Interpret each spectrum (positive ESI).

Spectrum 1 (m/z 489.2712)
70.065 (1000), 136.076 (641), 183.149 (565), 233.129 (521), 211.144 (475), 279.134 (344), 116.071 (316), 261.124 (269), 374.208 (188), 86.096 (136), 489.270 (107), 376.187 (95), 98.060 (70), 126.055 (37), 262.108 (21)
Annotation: Tentatively CC(C)CC(N)C(=O)N1CCCC1C(=O)NC(Cc1ccc(O)cc1)C(=O)N1CCCC1C(=O)O or a related isomer (C25H36N4O6, [M+H]+). (p = 0.51). Eluted at 3.8 min.
Fragment ions: 70.065 C4H8N+ | 86.096 C5H12N+ | 98.060 C5H8NO+ | 116.071 C5H10NO2+ | 136.076 C8H10NO+ | 183.149 C10H19N2O+ | 211.144 C11H19N2O2+ | 233.129 C13H17N2O2+ | 261.124 C14H17N2O3+ | 279.134 C14H19N2O4+ | 374.208 C20H28N3O4+ | 376.187 C19H26N3O5+ | 489.270 C25H37N4O6+ (precursor)
Possible structures for C25H36N4O6 [M+H]+ (probability): CC(C)CC(N)C(=O)N1CCCC1C(=O)NC(Cc1ccc(O)cc1)C(=O)N1CCCC1C(=O)O (11%) | none of these (89%)

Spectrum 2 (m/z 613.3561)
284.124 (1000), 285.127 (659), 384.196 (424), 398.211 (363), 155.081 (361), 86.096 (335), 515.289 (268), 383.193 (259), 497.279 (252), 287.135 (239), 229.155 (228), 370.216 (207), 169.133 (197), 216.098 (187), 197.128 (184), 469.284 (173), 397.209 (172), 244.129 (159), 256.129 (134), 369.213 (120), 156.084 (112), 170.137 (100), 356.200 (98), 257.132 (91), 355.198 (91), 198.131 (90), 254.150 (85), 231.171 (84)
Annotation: Ion C28H49N6O9+, likely [M+H]+ of C28H48N6O9; structure open. This scan alone may not settle the call. (p = 0.86). Eluted at 3.8 min.
Fragment ions: 86.096 C5H12N+ | 155.081 C7H11N2O2+ | 169.133 C9H17N2O+ | 197.128 C10H17N2O2+ | 216.098 C8H14N3O4+ | 229.155 C11H21N2O3+ | 231.171 C11H23N2O3+ | 244.129 C10H18N3O4+ | 254.150 C12H20N3O3+ | 256.129 C11H18N3O4+ | 257.132 C20H17+ | 284.124 C12H18N3O5+ | 285.127 C21H17O+ | 287.135 C11H19N4O5+ | 383.193 C17H27N4O6+ | 397.209 C18H29N4O6+

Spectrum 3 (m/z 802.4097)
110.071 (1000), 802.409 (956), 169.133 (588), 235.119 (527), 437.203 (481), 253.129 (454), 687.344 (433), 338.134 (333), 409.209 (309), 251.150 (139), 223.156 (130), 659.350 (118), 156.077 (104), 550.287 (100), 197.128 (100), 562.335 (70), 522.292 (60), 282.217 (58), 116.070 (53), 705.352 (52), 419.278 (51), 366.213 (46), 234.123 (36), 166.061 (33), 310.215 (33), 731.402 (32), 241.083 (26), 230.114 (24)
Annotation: Ion C37H56N9O11+, likely [M+H]+ of C37H55N9O11; structure open. (p = 0.87). Eluted at 3.8 min.
Fragment ions: 110.071 C5H8N3+ | 116.070 C5H10NO2+ | 156.077 C6H10N3O2+ | 169.133 C9H17N2O+ | 197.128 C10H17N2O2+ | 223.156 C11H19N4O+ | 235.119 C11H15N4O2+ | 251.150 C12H19N4O2+ | 253.129 C11H17N4O3+ | 282.217 C15H28N3O2+ | 338.134 C15H20N3O6+ | 659.350 C31H47N8O8+ | 687.344 C32H47N8O9+ | 802.409 C37H56N9O11+ (precursor)

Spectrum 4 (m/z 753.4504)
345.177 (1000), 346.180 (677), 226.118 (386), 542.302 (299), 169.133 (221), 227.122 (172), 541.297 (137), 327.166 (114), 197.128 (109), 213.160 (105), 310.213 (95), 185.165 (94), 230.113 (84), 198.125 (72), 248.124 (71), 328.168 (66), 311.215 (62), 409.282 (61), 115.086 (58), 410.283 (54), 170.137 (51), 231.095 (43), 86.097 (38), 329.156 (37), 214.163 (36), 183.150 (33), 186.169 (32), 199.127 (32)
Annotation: Ion C35H61N8O10+, likely [M+H]+ of C35H60N8O10; structure open. (p = 0.77). Eluted at 3.8 min.
Fragment ions: 115.086 C5H11N2O+ | 169.133 C9H17N2O+ | 185.165 C10H21N2O+ | 197.128 C10H17N2O2+ | 213.160 C11H21N2O2+ | 226.118 C10H16N3O3+ | 230.113 C9H16N3O4+ | 248.124 C9H18N3O5+ | 310.213 C16H28N3O3+ | 311.215 C9H27N8O4+ | 346.180 C23H24NO2+ | 410.283 C30H36N+ | 541.297 C24H41N6O8+
Possible structures for C35H60N8O10 [M+H]+ (probability): CC(C)CC(NC(=O)C(N)C(C)C)C(=O)N1CCCC1C(=O)NC(C(=O)N1CCCC1C(=O)NC(CCC(N)=O)C(=O)NC(C(=O)O)C(C)O)C(C)C (in silico) (6%) | CCC(C)C(NC(=O)C(N)C(C)C)C(=O)N1CCCC1C(=O)NC(C(=O)N1CCCC1C(=O)NC(CCC(N)=O)C(=O)NC(C(=O)O)C(C)O)C(C)C (in silico) (4%) | none of these (90%)

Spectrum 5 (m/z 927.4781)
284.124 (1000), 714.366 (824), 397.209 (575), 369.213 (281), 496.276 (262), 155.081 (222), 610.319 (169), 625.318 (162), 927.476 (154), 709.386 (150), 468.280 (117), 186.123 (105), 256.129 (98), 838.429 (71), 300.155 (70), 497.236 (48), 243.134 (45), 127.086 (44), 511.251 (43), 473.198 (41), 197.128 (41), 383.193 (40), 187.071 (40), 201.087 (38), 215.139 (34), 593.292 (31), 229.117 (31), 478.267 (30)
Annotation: Ion formula probably C40H67N10O15+. (p = 0.65). Eluted at 3.8 min.
Fragment ions: 127.086 C6H11N2O+ | 155.081 C7H11N2O2+ | 186.123 C8H16N3O2+ | 197.128 C10H17N2O2+ | 243.134 C11H19N2O4+ | 256.129 C11H18N3O4+ | 714.366 C31H52N7O12+ | 838.429 C37H60N9O13+ (loss of C3H7NO2) | 927.476 C40H67N10O15+ (precursor)

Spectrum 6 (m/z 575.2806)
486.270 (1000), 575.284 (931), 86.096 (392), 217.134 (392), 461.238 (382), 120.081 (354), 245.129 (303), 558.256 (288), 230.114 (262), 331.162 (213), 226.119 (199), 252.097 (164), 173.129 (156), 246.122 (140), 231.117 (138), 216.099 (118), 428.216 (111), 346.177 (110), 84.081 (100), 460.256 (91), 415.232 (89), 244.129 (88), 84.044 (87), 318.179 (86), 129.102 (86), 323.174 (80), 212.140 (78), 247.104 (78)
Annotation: Ion formula probably C27H39N6O8+. This scan alone may not settle the call. (p = 0.71). Eluted at 3.8 min.
Fragment ions: 84.044 C4H6NO+ | 84.081 C5H10N+ | 86.096 C5H12N+ | 120.081 C8H10N+ | 129.102 C6H13N2O+ | 173.129 C8H17N2O2+ | 217.134 C13H17N2O+ | 226.119 C10H16N3O3+ | 230.114 C9H16N3O4+ | 231.117 C18H15+ | 244.129 C10H18N3O4+ | 245.129 C14H17N2O2+ | 247.104 C8H15N4O5+ | 252.097 C9H12N6O3+• | 331.162 C13H23N4O6+ | 346.177 C18H24N3O4+ | 460.256 C23H34N5O5+ | 461.238 C23H33N4O6+ | 486.270 C25H36N5O5+ (loss of C2H3NO3) | 558.256 C27H36N5O8+ (loss of NH3) | 575.284 C27H39N6O8+ (precursor)
Possible structures for C27H38N6O8 [M+H]+ (probability): CC(O)C(NC(=O)C1CCCN1C(=O)CN)C(=O)NCC(=O)N1CCCC1C(=O)NC(Cc1ccccc1)C(=O)O (in silico) (10%) | none of these (90%)

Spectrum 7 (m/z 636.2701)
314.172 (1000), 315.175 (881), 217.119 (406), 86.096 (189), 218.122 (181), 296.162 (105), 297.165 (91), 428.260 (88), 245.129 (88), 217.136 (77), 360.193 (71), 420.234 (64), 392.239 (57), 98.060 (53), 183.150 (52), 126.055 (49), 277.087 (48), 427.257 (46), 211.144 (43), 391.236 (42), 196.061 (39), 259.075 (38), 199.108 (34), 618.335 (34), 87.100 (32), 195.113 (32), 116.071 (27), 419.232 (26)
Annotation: Ion C29H42N5O9S+, likely [M+H]+ of C29H41N5O9S; structure open. (p = 0.83). Eluted at 3.8 min.
Fragment ions: 86.096 C5H12N+ | 98.060 C5H8NO+ | 126.055 C6H8NO2+ | 183.150 C10H19N2O+ | 211.144 C11H19N2O2+ | 217.119 C9H17N2O4+ | 217.136 C10H21N2OS+ | 245.129 C14H17N2O2+ | 277.087 C18H13O3+ | 391.236 C17H35N4O4S+ | 392.239 C17H34N3O7+

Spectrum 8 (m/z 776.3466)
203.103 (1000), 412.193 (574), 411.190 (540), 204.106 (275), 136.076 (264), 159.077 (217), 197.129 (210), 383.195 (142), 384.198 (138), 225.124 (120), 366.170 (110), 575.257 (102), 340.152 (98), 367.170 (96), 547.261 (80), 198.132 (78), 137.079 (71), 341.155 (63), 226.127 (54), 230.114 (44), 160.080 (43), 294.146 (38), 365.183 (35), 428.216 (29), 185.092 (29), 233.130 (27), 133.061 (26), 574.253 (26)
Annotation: Ion C35H50N7O13+, likely [M+H]+ of C35H49N7O13; structure open. (p = 0.79). Eluted at 3.8 min.
Fragment ions: 136.076 C8H10NO+ | 159.077 C6H11N2O3+ | 197.129 C10H17N2O2+ | 225.124 C11H17N2O3+ | 340.152 C16H18N7O2+ | 547.261 C23H39N4O11+

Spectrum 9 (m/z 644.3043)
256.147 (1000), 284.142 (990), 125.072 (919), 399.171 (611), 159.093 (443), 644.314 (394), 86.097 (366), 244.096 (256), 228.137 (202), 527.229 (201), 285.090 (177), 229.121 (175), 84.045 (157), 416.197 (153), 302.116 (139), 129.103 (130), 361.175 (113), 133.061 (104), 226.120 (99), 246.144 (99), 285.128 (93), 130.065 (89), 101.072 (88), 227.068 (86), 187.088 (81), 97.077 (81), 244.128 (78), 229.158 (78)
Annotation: Ion C30H42N7O9+, likely [M+H]+ of C30H41N7O9; structure open. Likely class: Polypeptides. (p = 0.98). Eluted at 3.8 min.
Fragment ions: 84.045 C4H6NO+ | 86.097 C5H12N+ | 97.077 C5H9N2+ | 101.072 C4H9N2O+ | 125.072 C6H9N2O+ | 130.065 C9H8N+ | 133.061 C4H9N2O3+ | 227.068 C10H7N6O+ | 228.137 C13H16N4+• | 229.121 C13H15N3O+• | 244.096 C12H12N4O2+• | 244.128 C10H18N3O4+ | 246.144 C10H20N3O4+ | 284.142 C18H20O3+• | 285.090 C20H13O2+ | 361.175 C19H25N2O5+ | 416.197 C25H26N3O3+
Possible structures for C30H41N7O9 [M+H]+ (probability): CC(C)C(NC(=O)C(CCC(N)=O)NC(=O)C(CC(=O)O)NC(=O)C(Cc1c[nH]c2ccccc12)NC(=O)C1CCCN1)C(=O)O (in silico) (20%) | none of these (80%)

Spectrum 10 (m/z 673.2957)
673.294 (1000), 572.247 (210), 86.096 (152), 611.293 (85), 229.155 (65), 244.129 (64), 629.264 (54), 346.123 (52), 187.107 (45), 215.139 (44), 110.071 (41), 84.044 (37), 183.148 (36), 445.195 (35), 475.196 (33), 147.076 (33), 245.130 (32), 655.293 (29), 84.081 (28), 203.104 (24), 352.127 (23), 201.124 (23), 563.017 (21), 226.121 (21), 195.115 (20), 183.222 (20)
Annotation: Ion C30H46KN6O9+, likely [M+K]+ of C30H46N6O9; structure open. Another ion of the same compound would help confirm this. (p = 0.76). Eluted at 3.8 min.
Fragment ions: 84.044 C4H6NO+ | 84.081 C5H10N+ | 86.096 C5H12N+ | 110.071 C5H8N3+ | 147.076 C5H11N2O3+ | 183.148 C10H19N2O+ | 195.115 C10H20KO+ | 201.124 C9H17N2O3+ | 226.121 C10H21KNO2+ | 244.129 C10H18N3O4+ | 346.123 C25H16NO+ | 352.127 C14H23KN3O5+ | 572.247 C26H39KN5O7+ | 611.293 C29H44KN6O6+ (loss of CH2O3) | 673.294 C30H46KN6O9+ (precursor)

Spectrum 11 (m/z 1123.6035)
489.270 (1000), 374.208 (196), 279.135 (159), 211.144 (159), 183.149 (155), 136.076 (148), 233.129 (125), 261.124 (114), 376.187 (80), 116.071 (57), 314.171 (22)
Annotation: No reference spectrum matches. Formula: undetermined. Low-mass fragments fit 136.076 C8H10NO+, 116.071 C5H10NO2+. Eluted at 3.8 min.

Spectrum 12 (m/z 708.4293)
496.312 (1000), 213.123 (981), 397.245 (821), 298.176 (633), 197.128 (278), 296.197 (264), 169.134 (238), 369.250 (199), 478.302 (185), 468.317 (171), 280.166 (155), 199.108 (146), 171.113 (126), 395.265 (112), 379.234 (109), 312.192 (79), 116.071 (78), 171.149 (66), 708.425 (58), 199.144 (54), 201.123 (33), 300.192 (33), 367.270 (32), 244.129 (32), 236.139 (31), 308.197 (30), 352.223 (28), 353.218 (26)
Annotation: Likely CC(C)C(NC(=O)C(NC(=O)C1CCCN1C(=O)C(N)C(C)O)C(C)C)C(=O)NC(C(=O)N1CCCC1C(=O)N1CCCC1C(=O)O)C(C)C or a close isomer (C34H57N7O9, [M+H]+). Likely class: Polypeptides. (p = 0.79). Eluted at 3.9 min.
Fragment ions: 116.071 C5H10NO2+ | 169.134 C9H17N2O+ | 171.113 C8H15N2O2+ | 171.149 C9H19N2O+ | 197.128 C10H17N2O2+ | 199.108 C9H15N2O3+ | 199.144 C10H19N2O2+ | 213.123 C10H17N2O3+ | 280.166 C14H22N3O3+ | 296.197 C15H26N3O3+ | 496.312 C24H42N5O6+ | 708.425 C34H58N7O9+ (precursor)
Possible structures for C34H57N7O9 [M+H]+ (probability): CC(C)C(NC(=O)C(NC(=O)C1CCCN1C(=O)C(N)C(C)O)C(C)C)C(=O)NC(C(=O)N1CCCC1C(=O)N1CCCC1C(=O)O)C(C)C (79%) | none of these (21%)

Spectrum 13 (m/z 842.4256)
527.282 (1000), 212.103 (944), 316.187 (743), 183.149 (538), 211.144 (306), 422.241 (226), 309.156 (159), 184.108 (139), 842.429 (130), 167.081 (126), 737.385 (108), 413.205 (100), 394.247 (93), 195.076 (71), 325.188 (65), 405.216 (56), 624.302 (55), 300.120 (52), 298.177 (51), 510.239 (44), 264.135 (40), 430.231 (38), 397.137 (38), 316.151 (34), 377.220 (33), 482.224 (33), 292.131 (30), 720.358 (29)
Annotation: Ion formula probably C36H60N9O14+. (p = 0.84). Eluted at 3.9 min.
Fragment ions: 167.081 C8H11N2O2+ | 183.149 C10H19N2O+ | 184.108 C8H14N3O2+ | 195.076 C9H11N2O3+ | 211.144 C11H19N2O2+ | 212.103 C9H14N3O3+ | 264.135 C13H18N3O3+ | 394.247 C20H28N9+ | 737.385 C33H53N8O11+ | 842.429 C36H60N9O14+ (precursor)

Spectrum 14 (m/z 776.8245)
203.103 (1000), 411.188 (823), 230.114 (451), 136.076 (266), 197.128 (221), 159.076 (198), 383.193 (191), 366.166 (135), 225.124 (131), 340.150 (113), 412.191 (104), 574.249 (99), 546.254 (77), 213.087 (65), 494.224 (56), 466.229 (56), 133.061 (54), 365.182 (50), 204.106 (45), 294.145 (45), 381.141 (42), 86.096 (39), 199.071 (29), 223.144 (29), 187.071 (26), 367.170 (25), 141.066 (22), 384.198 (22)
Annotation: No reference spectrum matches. Formula: undetermined. Low-mass fragments fit 159.076 C6H11N2O3+, 136.076 C8H10NO+. Eluted at 3.9 min.

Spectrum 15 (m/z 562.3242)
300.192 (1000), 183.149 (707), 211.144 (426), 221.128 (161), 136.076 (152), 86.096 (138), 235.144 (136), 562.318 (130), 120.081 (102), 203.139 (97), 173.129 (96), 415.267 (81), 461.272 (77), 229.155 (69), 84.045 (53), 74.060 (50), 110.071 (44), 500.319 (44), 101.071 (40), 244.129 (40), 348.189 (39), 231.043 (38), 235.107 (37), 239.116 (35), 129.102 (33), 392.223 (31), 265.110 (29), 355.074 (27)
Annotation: Ion C26H45N5NaO7+, likely [M+Na]+ of C26H45N5O7; structure open. Another ion of the same compound would help confirm this. (p = 0.74). Eluted at 3.9 min.
Fragment ions: 74.060 C3H8NO+ | 84.045 C4H6NO+ | 86.096 C5H12N+ | 101.071 C4H9N2O+ | 110.071 C5H8N3+ | 120.081 C8H10N+ | 136.076 C8H10NO+ | 173.129 C8H17N2O2+ | 183.149 C10H19N2O+ | 203.139 C9H19N2O3+ | 211.144 C11H19N2O2+ | 221.128 C12H17N2O2+ | 229.155 C11H21N2O3+ | 235.144 C13H19N2O2+ | 461.272 C22H38N4NaO5+ | 500.319 C25H43N5NaO4+ (loss of CH2O3) | 562.318 C26H45N5NaO7+ (precursor)

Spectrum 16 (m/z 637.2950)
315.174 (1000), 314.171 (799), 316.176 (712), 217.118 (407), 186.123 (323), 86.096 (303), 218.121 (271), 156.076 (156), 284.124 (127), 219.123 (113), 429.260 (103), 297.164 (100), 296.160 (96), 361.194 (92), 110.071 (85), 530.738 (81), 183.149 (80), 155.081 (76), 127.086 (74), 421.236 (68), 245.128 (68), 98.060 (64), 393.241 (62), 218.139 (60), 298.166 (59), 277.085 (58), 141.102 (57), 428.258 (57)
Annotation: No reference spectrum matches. Formula: undetermined. Low-mass fragments fit 156.076 C6H10N3O2+, 155.081 C7H11N2O2+, 110.071 C5H8N3+, 86.096 C5H12N+. Eluted at 3.9 min.

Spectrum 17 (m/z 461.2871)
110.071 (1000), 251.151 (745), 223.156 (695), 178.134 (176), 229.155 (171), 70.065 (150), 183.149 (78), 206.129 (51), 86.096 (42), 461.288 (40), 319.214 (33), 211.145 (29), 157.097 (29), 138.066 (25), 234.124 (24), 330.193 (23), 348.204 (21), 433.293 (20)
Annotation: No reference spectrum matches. Formula: undetermined. Low-mass fragments fit 110.071 C5H8N3+, 70.065 C4H8N+. Eluted at 3.9 min.

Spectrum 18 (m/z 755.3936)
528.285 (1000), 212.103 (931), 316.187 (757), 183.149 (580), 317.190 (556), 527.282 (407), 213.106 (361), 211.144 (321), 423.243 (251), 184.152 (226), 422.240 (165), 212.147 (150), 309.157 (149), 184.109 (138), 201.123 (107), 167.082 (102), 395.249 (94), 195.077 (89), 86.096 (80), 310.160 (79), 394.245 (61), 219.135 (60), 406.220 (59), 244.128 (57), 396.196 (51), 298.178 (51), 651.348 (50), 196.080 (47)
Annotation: Ion C33H55N8O12+, likely [M+H]+ of C33H54N8O12; structure open. This scan alone may not settle the call. (p = 0.87). Eluted at 3.9 min.
Fragment ions: 86.096 C5H12N+ | 167.082 C8H11N2O2+ | 183.149 C10H19N2O+ | 184.109 C8H14N3O2+ | 195.077 C9H11N2O3+ | 201.123 C9H17N2O3+ | 211.144 C11H19N2O2+ | 212.103 C9H14N3O3+ | 244.128 C10H18N3O4+ | 298.178 C15H20N7+ | 651.348 C29H47N8O9+

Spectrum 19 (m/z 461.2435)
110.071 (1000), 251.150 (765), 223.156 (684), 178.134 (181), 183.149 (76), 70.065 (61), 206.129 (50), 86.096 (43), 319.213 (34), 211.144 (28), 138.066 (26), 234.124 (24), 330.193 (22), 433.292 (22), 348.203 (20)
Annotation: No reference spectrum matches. Formula candidates: C20H37N4O6S+ 0.27. Low-mass fragments fit 110.071 C5H8N3+, 70.065 C4H8N+. Eluted at 3.9 min.

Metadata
Sample origin: Escherichia coli
Mass spectrometer: Orbitrap ID-X
Preparation in this study: Culture extracts made by butanol extraction, XAD resin adsorption or methanol pellet extraction; non-targeted LC-MS/MS on an Orbitrap ID-X.
Extract: methanol pellet extraction
Method: Orbitrap ID-X LC-MS/MS
Medium: LB
Study: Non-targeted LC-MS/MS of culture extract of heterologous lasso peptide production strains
